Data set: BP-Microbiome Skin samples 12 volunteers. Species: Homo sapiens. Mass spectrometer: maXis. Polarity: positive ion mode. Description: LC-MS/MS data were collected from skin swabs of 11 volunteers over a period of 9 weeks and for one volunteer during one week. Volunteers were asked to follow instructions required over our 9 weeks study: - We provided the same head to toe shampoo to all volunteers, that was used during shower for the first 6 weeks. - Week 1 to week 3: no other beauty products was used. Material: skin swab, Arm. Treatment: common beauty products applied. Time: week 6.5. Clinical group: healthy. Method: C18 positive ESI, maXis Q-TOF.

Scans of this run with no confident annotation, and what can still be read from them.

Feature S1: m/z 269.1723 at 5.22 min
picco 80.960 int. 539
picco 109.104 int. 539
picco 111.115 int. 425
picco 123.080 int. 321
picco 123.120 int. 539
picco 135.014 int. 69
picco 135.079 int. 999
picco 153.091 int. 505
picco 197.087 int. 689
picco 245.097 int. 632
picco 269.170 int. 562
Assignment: Best ion formula, uncertain: C13H26NaO4+. Another ion of the same compound would help confirm this. Much of the strong signal is not assigned to this ion.

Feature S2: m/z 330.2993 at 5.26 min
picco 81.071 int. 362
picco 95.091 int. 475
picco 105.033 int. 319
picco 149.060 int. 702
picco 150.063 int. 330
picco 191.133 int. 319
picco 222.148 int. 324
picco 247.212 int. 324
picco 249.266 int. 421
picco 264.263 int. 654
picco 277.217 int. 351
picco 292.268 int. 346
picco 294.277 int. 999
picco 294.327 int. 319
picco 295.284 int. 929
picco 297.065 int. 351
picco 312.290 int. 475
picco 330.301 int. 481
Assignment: Best ion formula, uncertain: C19H40NO3+. Much of the strong signal is not assigned to this ion.

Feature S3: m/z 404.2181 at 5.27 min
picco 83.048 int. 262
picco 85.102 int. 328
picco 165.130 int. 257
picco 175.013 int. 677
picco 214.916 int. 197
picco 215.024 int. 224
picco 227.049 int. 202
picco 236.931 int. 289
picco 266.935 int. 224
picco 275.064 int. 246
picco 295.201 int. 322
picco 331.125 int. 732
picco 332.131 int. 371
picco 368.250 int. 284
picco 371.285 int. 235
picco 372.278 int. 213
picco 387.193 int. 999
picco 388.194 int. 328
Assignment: Best ion formula, uncertain: C21H30N3O5+. Another ion of the same compound would help confirm this.
Fragment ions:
- 85.102 = C6H13+
- 275.064 = C13H11N2O5+
- 295.201 = C16H27N2O3+
- 331.125 = C17H19N2O5+ (C4H11N lost)
- 387.193 = C21H27N2O5+ (NH3 lost)

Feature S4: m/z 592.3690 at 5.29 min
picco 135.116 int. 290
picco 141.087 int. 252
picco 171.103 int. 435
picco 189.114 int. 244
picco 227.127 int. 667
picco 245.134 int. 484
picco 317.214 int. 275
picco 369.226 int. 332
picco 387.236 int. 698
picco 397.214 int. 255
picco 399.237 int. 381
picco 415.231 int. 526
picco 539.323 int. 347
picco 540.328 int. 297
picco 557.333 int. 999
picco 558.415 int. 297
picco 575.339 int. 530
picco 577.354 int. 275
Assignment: Best ion formula, uncertain: C29H54NO11+. Another ion of the same compound would help confirm this.
Fragment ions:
- 135.116 = C10H15+
- 171.103 = C9H15O3+
- 227.127 = C12H19O4+
- 245.134 = C19H17+
- 369.226 = C20H33O6+
- 387.236 = C20H35O7+
- 399.237 = C21H35O7+
- 415.231 = C21H35O8+
- 539.323 = C29H47O9+ (2 H2O + NH3 lost)
- 557.333 = C29H49O10+ (H2O + NH3 lost)
- 575.339 = C29H51O11+ (NH3 lost)

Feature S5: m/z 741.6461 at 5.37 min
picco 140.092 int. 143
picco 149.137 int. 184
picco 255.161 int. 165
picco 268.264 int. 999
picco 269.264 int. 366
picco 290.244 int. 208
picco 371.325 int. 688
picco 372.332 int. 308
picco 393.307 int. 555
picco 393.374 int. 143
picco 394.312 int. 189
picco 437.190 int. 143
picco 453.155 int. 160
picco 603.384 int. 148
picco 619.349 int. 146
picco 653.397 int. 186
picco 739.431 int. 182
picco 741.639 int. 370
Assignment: Best ion formula, uncertain: C42H85N4O6+. This scan alone may not settle the call.
Fragment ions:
- 268.264 = C17H34NO+
- 290.244 = C14H32N3O3+
- 371.325 = C21H43N2O3+
- 393.307 = C18H41N4O5+
- 393.374 = C26H49O2+
- 741.639 = precursor

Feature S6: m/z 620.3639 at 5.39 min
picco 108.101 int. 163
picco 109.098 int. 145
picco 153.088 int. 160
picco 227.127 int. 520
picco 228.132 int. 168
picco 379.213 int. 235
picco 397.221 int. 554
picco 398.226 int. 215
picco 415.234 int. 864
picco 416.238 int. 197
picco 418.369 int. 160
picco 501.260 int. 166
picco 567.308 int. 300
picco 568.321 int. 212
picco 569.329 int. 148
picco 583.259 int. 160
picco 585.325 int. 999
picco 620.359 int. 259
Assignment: Best ion formula, uncertain: C30H54NO12+. Another ion of the same compound would help confirm this.
Fragment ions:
- 227.127 = C12H19O4+
- 397.221 = C21H33O7+
- 415.234 = C21H35O8+
- 418.369 = C27H48NO2+
- 585.325 = C30H49O11+ (H2O + NH3 lost)
- 620.359 = precursor

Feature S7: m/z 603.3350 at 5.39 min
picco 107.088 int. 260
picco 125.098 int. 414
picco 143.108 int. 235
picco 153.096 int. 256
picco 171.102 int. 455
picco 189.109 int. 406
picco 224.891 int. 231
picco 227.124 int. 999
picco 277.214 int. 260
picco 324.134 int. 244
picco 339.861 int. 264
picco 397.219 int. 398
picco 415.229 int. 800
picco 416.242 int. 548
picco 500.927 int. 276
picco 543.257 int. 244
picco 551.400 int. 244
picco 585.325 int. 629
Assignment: Best ion formula, uncertain: C30H51O12+. This scan alone may not settle the call.

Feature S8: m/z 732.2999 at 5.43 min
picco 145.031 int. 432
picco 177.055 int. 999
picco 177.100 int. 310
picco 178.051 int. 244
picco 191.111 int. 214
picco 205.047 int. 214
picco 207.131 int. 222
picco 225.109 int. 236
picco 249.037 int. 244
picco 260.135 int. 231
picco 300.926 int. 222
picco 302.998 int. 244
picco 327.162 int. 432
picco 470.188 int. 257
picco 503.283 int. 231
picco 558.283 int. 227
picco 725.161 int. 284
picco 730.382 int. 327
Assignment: Best ion formula, uncertain: C40H46NO12+. Another ion of the same compound would help confirm this.
Fragment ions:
- 177.055 = C10H9O3+
- 249.037 = C12H9O6+
- 302.998 = C10H7O11+
- 558.283 = C34H40NO6+

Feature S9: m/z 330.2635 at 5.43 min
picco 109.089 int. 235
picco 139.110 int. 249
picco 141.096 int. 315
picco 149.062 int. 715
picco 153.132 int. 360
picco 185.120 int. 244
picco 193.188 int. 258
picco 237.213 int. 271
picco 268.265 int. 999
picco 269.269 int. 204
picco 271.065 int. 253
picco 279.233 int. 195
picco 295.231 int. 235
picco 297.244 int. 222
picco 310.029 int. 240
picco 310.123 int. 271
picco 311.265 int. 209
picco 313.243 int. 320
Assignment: Best ion formula, uncertain: C18H36NO4+. Much of the strong signal is not assigned to this ion.

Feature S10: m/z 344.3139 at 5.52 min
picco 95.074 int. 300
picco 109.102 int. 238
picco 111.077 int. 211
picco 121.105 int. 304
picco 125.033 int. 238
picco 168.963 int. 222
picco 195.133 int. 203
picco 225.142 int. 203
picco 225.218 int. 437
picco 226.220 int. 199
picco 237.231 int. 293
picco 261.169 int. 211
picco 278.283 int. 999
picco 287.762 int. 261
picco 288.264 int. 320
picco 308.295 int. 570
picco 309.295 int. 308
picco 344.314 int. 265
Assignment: Best ion formula, uncertain: C20H42NO3+. Much of the strong signal is not assigned to this ion.

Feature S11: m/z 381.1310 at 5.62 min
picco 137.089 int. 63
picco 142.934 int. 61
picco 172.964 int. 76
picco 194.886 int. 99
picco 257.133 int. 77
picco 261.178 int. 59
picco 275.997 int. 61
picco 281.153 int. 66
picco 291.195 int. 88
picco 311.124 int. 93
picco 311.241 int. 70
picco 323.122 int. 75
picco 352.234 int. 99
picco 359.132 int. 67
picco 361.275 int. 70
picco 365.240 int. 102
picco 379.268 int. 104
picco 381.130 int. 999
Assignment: Best ion formula, uncertain: C20H22NaO6+. Another ion of the same compound would help confirm this.

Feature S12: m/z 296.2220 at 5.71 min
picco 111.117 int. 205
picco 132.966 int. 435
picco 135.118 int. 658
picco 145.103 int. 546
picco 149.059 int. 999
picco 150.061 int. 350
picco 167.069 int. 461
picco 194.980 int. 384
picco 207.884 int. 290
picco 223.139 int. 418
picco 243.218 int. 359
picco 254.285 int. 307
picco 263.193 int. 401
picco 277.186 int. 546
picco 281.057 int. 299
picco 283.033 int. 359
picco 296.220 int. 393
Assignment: Best ion formula, uncertain: C17H30NO3+. Much of the strong signal is not assigned to this ion.

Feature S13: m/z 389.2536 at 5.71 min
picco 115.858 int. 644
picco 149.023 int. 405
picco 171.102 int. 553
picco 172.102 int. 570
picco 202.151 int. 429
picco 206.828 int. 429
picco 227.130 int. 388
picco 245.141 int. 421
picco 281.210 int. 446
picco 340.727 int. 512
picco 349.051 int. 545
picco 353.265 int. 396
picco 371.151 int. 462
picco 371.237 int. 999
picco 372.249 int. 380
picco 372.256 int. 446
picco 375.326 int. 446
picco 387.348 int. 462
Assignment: Best ion formula, uncertain: C20H37O7+. Another ion of the same compound would help confirm this. Much of the strong signal is not assigned to this ion.

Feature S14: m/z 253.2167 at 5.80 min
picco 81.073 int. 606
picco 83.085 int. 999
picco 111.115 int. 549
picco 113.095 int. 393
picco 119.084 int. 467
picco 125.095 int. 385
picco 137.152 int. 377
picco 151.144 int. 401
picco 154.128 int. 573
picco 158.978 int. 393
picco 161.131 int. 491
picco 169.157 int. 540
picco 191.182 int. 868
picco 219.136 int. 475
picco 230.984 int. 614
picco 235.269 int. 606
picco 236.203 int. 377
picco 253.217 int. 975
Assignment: Best ion formula, uncertain: C16H29O2+. Much of the strong signal is not assigned to this ion.

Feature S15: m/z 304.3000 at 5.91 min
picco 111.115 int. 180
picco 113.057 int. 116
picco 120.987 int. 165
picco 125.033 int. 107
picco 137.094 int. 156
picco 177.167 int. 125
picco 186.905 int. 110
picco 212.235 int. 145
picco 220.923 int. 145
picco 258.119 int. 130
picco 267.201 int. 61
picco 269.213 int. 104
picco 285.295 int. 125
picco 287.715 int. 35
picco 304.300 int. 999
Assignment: Ion formula C21H38N+; adduct and structure open. This scan alone may not settle the call. Much of the strong signal is not assigned to this ion.
